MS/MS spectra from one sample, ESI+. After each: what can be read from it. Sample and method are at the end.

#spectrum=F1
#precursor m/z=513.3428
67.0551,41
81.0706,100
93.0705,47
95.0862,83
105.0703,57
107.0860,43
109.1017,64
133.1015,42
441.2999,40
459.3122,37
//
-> Ion formula probably C28H49O8+. CE 27.5.
Fragment ions: 67.0551: C5H7+ | 81.0706: C6H9+ | 93.0705: C7H9+ | 95.0862: C7H11+ | 105.0703: C8H9+ | 107.0860: C8H11+ | 109.1017: C8H13+ | 133.1015: C10H13+ | 441.2999: C28H41O4+ loss of H8O4 | 459.3122: C28H43O5+ loss of 3 H2O

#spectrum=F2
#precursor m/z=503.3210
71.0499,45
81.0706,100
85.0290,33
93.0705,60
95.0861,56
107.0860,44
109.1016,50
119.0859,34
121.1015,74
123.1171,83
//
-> By mass alone: 123.1171 C9H15+, 121.1015 C9H13+, 119.0859 C9H11+, 109.1016 C8H13+, 107.0860 C8H11+, 95.0861 C7H11+, 93.0705 C7H9+, 85.0290 C4H5O2+. No formula scored well. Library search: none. CE 27.5.

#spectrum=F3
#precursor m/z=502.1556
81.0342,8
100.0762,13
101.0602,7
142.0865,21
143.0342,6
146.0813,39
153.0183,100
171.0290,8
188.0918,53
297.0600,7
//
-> Ion formula probably C21H28NO13+. CE 27.5.
Fragment ions: 81.0342: C5H5O+ | 101.0602: C5H9O2+ | 143.0342: C6H7O4+ | 153.0183: C7H5O4+ | 171.0290: C7H7O5+ | 188.0918: C8H14NO4+

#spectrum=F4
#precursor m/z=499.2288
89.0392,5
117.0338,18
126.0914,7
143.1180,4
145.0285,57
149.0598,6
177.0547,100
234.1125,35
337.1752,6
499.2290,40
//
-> Ion formula probably C23H35N2O10+. CE 27.5.
Fragment ions: 89.0392: C7H5+ | 117.0338: C8H5O+ | 126.0914: C7H12NO+ | 143.1180: C7H15N2O+ | 145.0285: C9H5O2+ | 149.0598: C9H9O2+ | 177.0547: C10H9O3+ | 234.1125: C13H16NO3+ | 499.2290: C23H35N2O10+ (precursor)

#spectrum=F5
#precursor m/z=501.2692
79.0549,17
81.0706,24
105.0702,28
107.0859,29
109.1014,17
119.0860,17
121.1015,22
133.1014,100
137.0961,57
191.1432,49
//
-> Likely formula C25H40O10 ([M+H]+, ion C25H41O10+). CE 27.5.
Fragment ions: 79.0549: C6H7+ | 81.0706: C6H9+ | 105.0702: C8H9+ | 107.0859: C8H11+ | 109.1014: C8H13+ | 119.0860: C9H11+ | 121.1015: C9H13+ | 133.1014: C10H13+ | 137.0961: C9H13O+ | 191.1432: C13H19O+

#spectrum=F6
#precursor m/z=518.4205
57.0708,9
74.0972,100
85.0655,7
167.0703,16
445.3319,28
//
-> Ion formula probably C32H56NO4+. CE 27.5.
Fragment ions: 57.0708: C4H9+ | 74.0972: C4H12N+ | 85.0655: C5H9O+ | 167.0703: C9H11O3+ | 445.3319: C28H45O4+ loss of C4H11N

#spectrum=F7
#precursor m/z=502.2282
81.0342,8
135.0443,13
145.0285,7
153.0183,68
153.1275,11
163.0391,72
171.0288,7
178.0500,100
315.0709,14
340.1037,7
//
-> Ion formula probably C23H36NO11+. CE 27.5.
Fragment ions: 81.0342: C5H5O+ | 135.0443: C8H7O2+ | 145.0285: C9H5O2+ | 153.0183: C7H5O4+ | 153.1275: C10H17O+ | 163.0391: C9H7O3+ | 171.0288: C7H7O5+ | 178.0500: C9H8NO3+ | 315.0709: C13H15O9+ loss of C10H21NO2 | 340.1037: C15H18NO8+ loss of C8H18O3

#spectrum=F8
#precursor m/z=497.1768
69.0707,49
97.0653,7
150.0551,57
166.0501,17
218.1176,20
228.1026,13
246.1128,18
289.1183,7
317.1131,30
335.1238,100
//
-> Likely formula C22H28N2O11 ([M+H]+, ion C22H29N2O11+). CE 27.5.
Fragment ions: 69.0707: C5H9+ | 97.0653: C6H9O+ | 150.0551: C8H8NO2+ | 166.0501: C8H8NO3+ | 218.1176: C13H16NO2+ | 228.1026: C14H14NO2+ | 246.1128: C14H16NO3+ | 289.1183: C15H17N2O4+ | 317.1131: C16H17N2O5+ loss of C6H12O6 | 335.1238: C16H19N2O6+ loss of C6H10O5

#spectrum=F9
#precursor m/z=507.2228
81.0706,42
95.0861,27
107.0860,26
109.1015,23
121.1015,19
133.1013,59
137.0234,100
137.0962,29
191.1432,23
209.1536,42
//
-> Likely formula C26H34O10 ([M+H]+, ion C26H35O10+). CE 27.5.
Fragment ions: 81.0706: C6H9+ | 95.0861: C7H11+ | 107.0860: C8H11+ | 109.1015: C8H13+ | 121.1015: C9H13+ | 133.1013: C10H13+ | 137.0234: C7H5O3+ | 137.0962: C9H13O+ | 191.1432: C13H19O+ | 209.1536: C13H21O2+

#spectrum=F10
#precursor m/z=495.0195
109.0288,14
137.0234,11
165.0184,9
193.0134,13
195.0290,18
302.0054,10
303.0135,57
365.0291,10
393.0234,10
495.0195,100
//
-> By mass alone: 109.0288 C6H5O2+. No formula scored well. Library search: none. CE 27.5.

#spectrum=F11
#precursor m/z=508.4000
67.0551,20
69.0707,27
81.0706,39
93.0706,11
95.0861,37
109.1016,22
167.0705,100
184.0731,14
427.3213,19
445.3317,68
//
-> Likely formula C30H50O5 ([M+NH4]+, ion C30H54NO5+). CE 27.5.
Fragment ions: 67.0551: C5H7+ | 69.0707: C5H9+ | 81.0706: C6H9+ | 93.0706: C7H9+ | 95.0861: C7H11+ | 109.1016: C8H13+ | 167.0705: C9H11O3+ | 184.0731: C9H12O4+• | 427.3213: C28H43O3+ loss of C2H11NO2 | 445.3317: C28H45O4+ loss of C2H9NO

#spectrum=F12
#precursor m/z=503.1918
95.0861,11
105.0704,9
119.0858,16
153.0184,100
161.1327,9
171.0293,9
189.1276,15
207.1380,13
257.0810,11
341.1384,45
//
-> Ion formula probably C26H31O10+. CE 27.5.
Fragment ions: 95.0861: C7H11+ | 105.0704: C8H9+ | 119.0858: C9H11+ | 153.0184: C7H5O4+ | 161.1327: C12H17+ | 171.0293: C7H7O5+ | 189.1276: C13H17O+ | 207.1380: C13H19O2+ | 257.0810: C15H13O4+ | 341.1384: C20H21O5+ loss of C6H10O5

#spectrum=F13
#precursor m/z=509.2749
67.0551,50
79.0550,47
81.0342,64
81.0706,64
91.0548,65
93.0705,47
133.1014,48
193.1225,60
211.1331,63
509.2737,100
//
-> Ion formula probably C27H41O9+. CE 27.5.
Fragment ions: 67.0551: C5H7+ | 79.0550: C6H7+ | 81.0342: C5H5O+ | 81.0706: C6H9+ | 91.0548: C7H7+ | 93.0705: C7H9+ | 133.1014: C10H13+ | 193.1225: C12H17O2+ | 211.1331: C12H19O3+ | 509.2737: C27H41O9+ (precursor)

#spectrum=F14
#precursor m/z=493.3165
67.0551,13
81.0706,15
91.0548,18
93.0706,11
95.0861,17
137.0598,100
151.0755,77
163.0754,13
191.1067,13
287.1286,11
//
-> Likely formula C28H44O7 ([M+H]+, ion C28H45O7+). CE 27.5.
Fragment ions: 67.0551: C5H7+ | 81.0706: C6H9+ | 91.0548: C7H7+ | 93.0706: C7H9+ | 95.0861: C7H11+ | 137.0598: C8H9O2+ | 151.0755: C9H11O2+ | 163.0754: C10H11O2+ | 191.1067: C12H15O2+

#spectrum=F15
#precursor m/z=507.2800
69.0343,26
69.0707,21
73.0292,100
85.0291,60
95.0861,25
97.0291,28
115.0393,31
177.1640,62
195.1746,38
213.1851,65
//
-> Likely formula C24H42O11 ([M+H]+, ion C24H43O11+). CE 27.5.
Fragment ions: 69.0343: C4H5O+ | 69.0707: C5H9+ | 73.0292: C3H5O2+ | 85.0291: C4H5O2+ | 95.0861: C7H11+ | 97.0291: C5H5O2+ | 115.0393: C5H7O3+ | 177.1640: C13H21+ | 195.1746: C13H23O+ | 213.1851: C13H25O2+

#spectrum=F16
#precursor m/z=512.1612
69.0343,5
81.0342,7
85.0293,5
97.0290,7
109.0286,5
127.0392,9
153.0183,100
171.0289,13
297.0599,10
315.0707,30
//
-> [M+NH4]+ of C19H26O15; a weak lead is 6-O-Galloylsucrose, O=C(OCC1OC(OC2(CO)OC(CO)C(O)C2O)C(O)C(O)C1O)c1cc(O)c(O)c(O)c1 or something close to it. CE 27.5.
Fragment ions: 69.0343: C4H5O+ | 81.0342: C5H5O+ | 85.0293: C4H5O2+ | 97.0290: C5H5O2+ | 109.0286: C6H5O2+ | 127.0392: C6H7O3+ | 153.0183: C7H5O4+ | 171.0289: C7H7O5+ | 315.0707: C13H15O9+ loss of C6H15NO6
Chance of each structure for C19H26O15 [M+NH4]+: 6-O-Galloylsucrose, O=C(OCC1OC(OC2(CO)OC(CO)C(O)C2O)C(O)C(O)C1O)c1cc(O)c(O)c(O)c1 (0.25) | 6a(2)-O-Galloylsucrose, O=C(OCC1OC(CO)(OC2OC(CO)C(O)C(O)C2O)C(O)C1O)c1cc(O)c(O)c(O)c1 (0.08) | none of these (0.67)

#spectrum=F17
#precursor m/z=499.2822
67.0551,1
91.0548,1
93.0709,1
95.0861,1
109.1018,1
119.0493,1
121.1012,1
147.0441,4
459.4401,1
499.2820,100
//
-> By mass alone: 121.1012 C9H13+, 109.1018 C8H13+, 95.0861 C7H11+, 91.0548 C7H7+. Commonly read as 91.0548 (benzyl or tropylium), though other structures fit. Formula candidates: C31H40NaO4+, score 0.10. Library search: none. CE 27.5.

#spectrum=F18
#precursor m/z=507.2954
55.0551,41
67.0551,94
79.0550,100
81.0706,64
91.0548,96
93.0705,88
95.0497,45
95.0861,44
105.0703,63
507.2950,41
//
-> Ion formula probably C28H43O8+. CE 27.5.
Fragment ions: 55.0551: C4H7+ | 67.0551: C5H7+ | 79.0550: C6H7+ | 81.0706: C6H9+ | 91.0548: C7H7+ | 93.0705: C7H9+ | 95.0497: C6H7O+ | 95.0861: C7H11+ | 105.0703: C8H9+ | 507.2950: C28H43O8+ (precursor)

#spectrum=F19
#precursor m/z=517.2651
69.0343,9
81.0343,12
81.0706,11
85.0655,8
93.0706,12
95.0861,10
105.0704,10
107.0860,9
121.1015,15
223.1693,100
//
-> By mass alone: 121.1015 C9H13+, 107.0860 C8H11+, 105.0704 C8H9+, 95.0861 C7H11+. No formula scored well. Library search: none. CE 27.5.

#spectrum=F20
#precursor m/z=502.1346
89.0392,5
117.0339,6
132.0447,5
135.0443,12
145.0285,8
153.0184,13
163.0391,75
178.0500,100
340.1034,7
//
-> Ion formula probably C24H24NO11+. CE 27.5.
Fragment ions: 89.0392: C7H5+ | 117.0339: C8H5O+ | 132.0447: C8H6NO+ | 135.0443: C8H7O2+ | 145.0285: C9H5O2+ | 153.0184: C7H5O4+ | 163.0391: C9H7O3+ | 178.0500: C9H8NO3+ | 340.1034: C15H18NO8+ loss of C9H6O3

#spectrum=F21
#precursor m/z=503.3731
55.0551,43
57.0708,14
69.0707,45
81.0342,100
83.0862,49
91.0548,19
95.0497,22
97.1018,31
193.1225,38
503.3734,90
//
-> Ion formula probably C31H51O5+. CE 27.5.
Fragment ions: 55.0551: C4H7+ | 57.0708: C4H9+ | 69.0707: C5H9+ | 81.0342: C5H5O+ | 83.0862: C6H11+ | 91.0548: C7H7+ | 95.0497: C6H7O+ | 97.1018: C7H13+ | 193.1225: C12H17O2+ | 503.3734: C31H51O5+ (precursor)

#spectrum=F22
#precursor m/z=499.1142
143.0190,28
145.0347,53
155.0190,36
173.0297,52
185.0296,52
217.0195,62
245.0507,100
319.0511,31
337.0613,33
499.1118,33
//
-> Mass differences fit C6H10O5 to 337.0613, C6H12O6 to 319.0511. Formula candidates: C22H24N2NaO8S+, score 0.09. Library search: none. CE 27.5.

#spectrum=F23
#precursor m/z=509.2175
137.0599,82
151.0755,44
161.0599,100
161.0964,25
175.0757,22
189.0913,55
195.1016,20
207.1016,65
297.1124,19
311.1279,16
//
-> Likely formula C29H32O8 ([M+H]+, ion C29H33O8+). CE 27.5.
Fragment ions: 137.0599: C8H9O2+ | 151.0755: C9H11O2+ | 161.0599: C10H9O2+ | 161.0964: C11H13O+ | 175.0757: C11H11O2+ | 189.0913: C12H13O2+ | 195.1016: C11H15O3+ | 207.1016: C12H15O3+ | 297.1124: C18H17O4+ | 311.1279: C19H19O4+ loss of C10H14O4

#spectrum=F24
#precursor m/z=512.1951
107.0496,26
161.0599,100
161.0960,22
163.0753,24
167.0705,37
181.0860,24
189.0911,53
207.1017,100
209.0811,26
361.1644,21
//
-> Ion formula probably C24H34NO9S+. CE 27.5.
Fragment ions: 107.0496: C7H7O+ | 161.0599: C10H9O2+ | 161.0960: C11H13O+ | 163.0753: C10H11O2+ | 167.0705: C9H11O3+ | 181.0860: C10H13O3+ | 189.0911: C12H13O2+ | 207.1017: C12H15O3+ | 209.0811: C11H13O4+ | 361.1644: C20H25O6+ loss of C4H9NO3S

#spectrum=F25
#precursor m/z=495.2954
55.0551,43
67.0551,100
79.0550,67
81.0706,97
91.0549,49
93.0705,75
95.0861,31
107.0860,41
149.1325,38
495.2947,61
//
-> Ion formula probably C27H43O8+. CE 27.5.
Fragment ions: 55.0551: C4H7+ | 67.0551: C5H7+ | 79.0550: C6H7+ | 81.0706: C6H9+ | 91.0549: C7H7+ | 93.0705: C7H9+ | 95.0861: C7H11+ | 107.0860: C8H11+ | 149.1325: C11H17+ | 495.2947: C27H43O8+ (precursor)

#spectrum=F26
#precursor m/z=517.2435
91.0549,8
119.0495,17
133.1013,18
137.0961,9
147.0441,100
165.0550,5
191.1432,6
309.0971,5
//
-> Likely formula C28H36O9 ([M+H]+, ion C28H37O9+). CE 27.5.
Fragment ions: 91.0549: C7H7+ | 119.0495: C8H7O+ | 133.1013: C10H13+ | 137.0961: C9H13O+ | 147.0441: C9H7O2+ | 165.0550: C9H9O3+ | 191.1432: C13H19O+ | 309.0971: C15H17O7+

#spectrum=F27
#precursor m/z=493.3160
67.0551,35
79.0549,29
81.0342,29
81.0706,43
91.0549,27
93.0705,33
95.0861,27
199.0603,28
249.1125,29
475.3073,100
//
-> Ion formula probably C28H45O7+. CE 27.5.
Fragment ions: 67.0551: C5H7+ | 79.0549: C6H7+ | 81.0342: C5H5O+ | 81.0706: C6H9+ | 91.0549: C7H7+ | 93.0705: C7H9+ | 95.0861: C7H11+ | 199.0603: C9H11O5+ | 249.1125: C14H17O4+ | 475.3073: C28H43O6+ loss of H2O

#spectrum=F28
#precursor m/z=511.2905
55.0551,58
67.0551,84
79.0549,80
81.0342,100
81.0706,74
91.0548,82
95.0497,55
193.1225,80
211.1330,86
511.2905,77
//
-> Likely formula C27H42O9 ([M+H]+, ion C27H43O9+). CE 27.5.
Fragment ions: 55.0551: C4H7+ | 67.0551: C5H7+ | 79.0549: C6H7+ | 81.0342: C5H5O+ | 81.0706: C6H9+ | 91.0548: C7H7+ | 95.0497: C6H7O+ | 193.1225: C12H17O2+ | 211.1330: C12H19O3+ | 511.2905: C27H43O9+ (precursor)

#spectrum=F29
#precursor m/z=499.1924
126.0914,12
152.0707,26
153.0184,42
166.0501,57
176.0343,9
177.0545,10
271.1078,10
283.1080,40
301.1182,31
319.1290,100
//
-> Likely formula C22H30N2O11 ([M+H]+, ion C22H31N2O11+). CE 27.5.
Fragment ions: 126.0914: C7H12NO+ | 152.0707: C8H10NO2+ | 153.0184: C7H5O4+ | 166.0501: C8H8NO3+ | 176.0343: C9H6NO3+ | 177.0545: C10H9O3+ | 271.1078: C15H15N2O3+ | 301.1182: C16H17N2O4+ loss of C6H14O7 | 319.1290: C16H19N2O5+ loss of C6H12O6

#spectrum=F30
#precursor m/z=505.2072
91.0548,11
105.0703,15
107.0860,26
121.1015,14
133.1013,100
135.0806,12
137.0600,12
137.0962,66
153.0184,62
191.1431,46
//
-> [M+H-H2O]+ of C26H34O11; a weak lead is CC1=CC(=O)CC(C)(C)C1C=CC(C)OC1OC(COC(=O)c2cc(O)c(O)c(O)c2)C(O)C(O)C1O or something close to it. CE 27.5.
Fragment ions: 91.0548: C7H7+ | 105.0703: C8H9+ | 107.0860: C8H11+ | 121.1015: C9H13+ | 133.1013: C10H13+ | 135.0806: C9H11O+ | 137.0600: C8H9O2+ | 137.0962: C9H13O+ | 153.0184: C7H5O4+ | 191.1431: C13H19O+
Chance of each structure for C26H34O11 [M+H-H2O]+: CC1=CC(=O)CC(C)(C)C1C=CC(C)OC1OC(COC(=O)c2cc(O)c(O)c(O)c2)C(O)C(O)C1O (0.18) | none of these (0.82)

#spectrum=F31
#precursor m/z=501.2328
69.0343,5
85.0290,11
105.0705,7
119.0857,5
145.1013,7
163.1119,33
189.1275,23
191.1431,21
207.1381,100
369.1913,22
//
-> Likely formula C24H36O11 ([M+H]+, ion C24H37O11+). CE 27.5.
Fragment ions: 69.0343: C4H5O+ | 85.0290: C4H5O2+ | 105.0705: C8H9+ | 119.0857: C9H11+ | 145.1013: C11H13+ | 163.1119: C11H15O+ | 189.1275: C13H17O+ | 191.1431: C13H19O+ | 207.1381: C13H19O2+ | 369.1913: C19H29O7+ loss of C5H8O4

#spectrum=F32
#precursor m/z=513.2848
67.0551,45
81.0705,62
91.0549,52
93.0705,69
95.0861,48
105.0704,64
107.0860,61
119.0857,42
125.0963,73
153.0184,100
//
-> Ion formula probably C30H41O7+. CE 27.5.
Fragment ions: 67.0551: C5H7+ | 81.0705: C6H9+ | 91.0549: C7H7+ | 93.0705: C7H9+ | 95.0861: C7H11+ | 105.0704: C8H9+ | 107.0860: C8H11+ | 119.0857: C9H11+ | 125.0963: C8H13O+ | 153.0184: C7H5O4+

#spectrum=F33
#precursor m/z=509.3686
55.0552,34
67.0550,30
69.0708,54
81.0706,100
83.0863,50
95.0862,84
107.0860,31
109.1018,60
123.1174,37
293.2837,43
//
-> Ion formula probably C26H53O9+. CE 27.5.
Fragment ions: 55.0552: C4H7+ | 67.0550: C5H7+ | 69.0708: C5H9+ | 81.0706: C6H9+ | 83.0863: C6H11+ | 95.0862: C7H11+ | 107.0860: C8H11+ | 109.1018: C8H13+ | 123.1174: C9H15+

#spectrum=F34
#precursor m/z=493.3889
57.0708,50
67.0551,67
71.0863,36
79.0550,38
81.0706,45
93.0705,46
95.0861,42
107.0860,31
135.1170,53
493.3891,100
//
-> Ion formula probably C30H53O5+. CE 27.5.
Fragment ions: 57.0708: C4H9+ | 67.0551: C5H7+ | 71.0863: C5H11+ | 79.0550: C6H7+ | 81.0706: C6H9+ | 93.0705: C7H9+ | 95.0861: C7H11+ | 107.0860: C8H11+ | 135.1170: C10H15+ | 493.3891: C30H53O5+ (precursor)

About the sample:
Source given for the study: Syzygium hancei
Instrument: Q Exactive
Study: Reference metabolome of Syzygium hancei, several tissues, redundant spectra removed
